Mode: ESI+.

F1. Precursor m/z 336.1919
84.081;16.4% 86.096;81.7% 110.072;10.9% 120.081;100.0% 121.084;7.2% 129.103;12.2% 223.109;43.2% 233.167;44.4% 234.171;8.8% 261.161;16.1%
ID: Peaks explained: 233.167 C14H21N2O+, 120.081 C8H10N+, 86.096 C5H12N+. Tentatively Leu-Phe-Gly, CC(C)CC(N)C(=O)NC(Cc1ccccc1)C(=O)NCC(=O)O or a related isomer (C17H25N3O4, [M+H]+). It comes off at 145 s.
Candidates for C17H25N3O4 [M+H]+, with the chance of each: Leu-Phe-Gly, CC(C)CC(N)C(=O)NC(Cc1ccccc1)C(=O)NCC(=O)O 0.38; Ile-Phe-Gly, CCC(C)C(N)C(=O)NC(Cc1ccccc1)C(=O)NCC(=O)O 0.07; not listed 0.55

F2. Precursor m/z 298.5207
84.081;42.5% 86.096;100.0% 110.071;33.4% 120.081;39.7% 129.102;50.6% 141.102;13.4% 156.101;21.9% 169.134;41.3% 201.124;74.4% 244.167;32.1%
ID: Small ions: 86.096 C5H12N+, 84.081 C5H10N+. No confident formula. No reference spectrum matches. It comes off at 146 s.

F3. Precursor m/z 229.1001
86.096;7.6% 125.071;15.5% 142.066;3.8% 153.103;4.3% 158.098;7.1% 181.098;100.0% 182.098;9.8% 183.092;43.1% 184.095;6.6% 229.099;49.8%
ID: Neutral losses: CH4S to 181.098. Tentative composition C10H17N2O2S+. This spectrum alone may not be enough to confirm it. It comes off at 147 s.
Candidates for C10H16N2O2S [M+H]+, with the chance of each: cyclo(methionylpropyl), CSCCC1NC(=O)C2CCCN2C1=O 0.16; not listed 0.84

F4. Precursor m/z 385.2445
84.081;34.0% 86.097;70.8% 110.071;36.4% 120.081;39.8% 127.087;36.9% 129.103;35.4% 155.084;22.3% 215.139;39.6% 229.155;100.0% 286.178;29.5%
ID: Assigned ions: 229.155 C11H21N2O3+, 120.081 C8H10N+, 86.097 C5H12N+. Tentative composition C18H33N4O5+. It comes off at 148 s.

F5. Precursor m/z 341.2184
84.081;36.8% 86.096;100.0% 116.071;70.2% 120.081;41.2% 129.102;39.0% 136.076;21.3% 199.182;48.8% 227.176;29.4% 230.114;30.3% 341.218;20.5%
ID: Tentative composition C16H29N4O4+. This ion alone may not settle the call. It comes off at 149 s.

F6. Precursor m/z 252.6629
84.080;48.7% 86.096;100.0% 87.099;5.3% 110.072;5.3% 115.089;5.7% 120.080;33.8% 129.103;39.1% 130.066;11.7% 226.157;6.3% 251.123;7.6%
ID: No confident formula. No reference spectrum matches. It comes off at 149 s.

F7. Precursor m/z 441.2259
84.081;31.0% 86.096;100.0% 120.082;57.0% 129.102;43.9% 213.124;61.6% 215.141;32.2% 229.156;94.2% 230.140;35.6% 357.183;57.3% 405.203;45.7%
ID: Neutral losses: 2 H2O to 405.203. Small ions: 120.082 C8H10N+, 86.096 C5H12N+, 84.081 C5H10N+. No confident formula. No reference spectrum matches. It comes off at 151 s.

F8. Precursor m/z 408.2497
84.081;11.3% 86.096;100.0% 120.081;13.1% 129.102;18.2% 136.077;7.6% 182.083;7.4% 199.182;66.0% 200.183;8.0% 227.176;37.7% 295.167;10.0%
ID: Fragment formulas: 227.176 C12H23N2O2+, 199.182 C11H23N2O+, 129.102 C6H13N2O+, 86.096 C5H12N+. Likely Leu-Leu-Tyr, CC(C)CC(N)C(=O)NC(CC(C)C)C(=O)NC(Cc1ccc(O)cc1)C(=O)O or a close isomer (C21H33N3O5, [M+H]+). It comes off at 152 s.
Candidates for C21H33N3O5 [M+H]+, with the chance of each: Leu-Leu-Tyr, CC(C)CC(N)C(=O)NC(CC(C)C)C(=O)NC(Cc1ccc(O)cc1)C(=O)O 0.07; Leu-Ile-Tyr, CCC(C)C(NC(=O)C(N)CC(C)C)C(=O)NC(Cc1ccc(O)cc1)C(=O)O 0.05; Ile-Leu-Tyr, CCC(C)C(N)C(=O)NC(CC(C)C)C(=O)NC(Cc1ccc(O)cc1)C(=O)O 0.03; not listed 0.85

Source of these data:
Source: Eggerthella lenta
MS platform: maXis
Preparation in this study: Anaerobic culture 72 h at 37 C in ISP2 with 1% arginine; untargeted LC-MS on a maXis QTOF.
Sample metadata: strain: 16A; setting: anaerobic, 37 C; method: maXis; medium: ISP2 with 1% arginine; time: 72 h
Project: UCSF E lenta cultures of 30 isolates
Keywords: culture
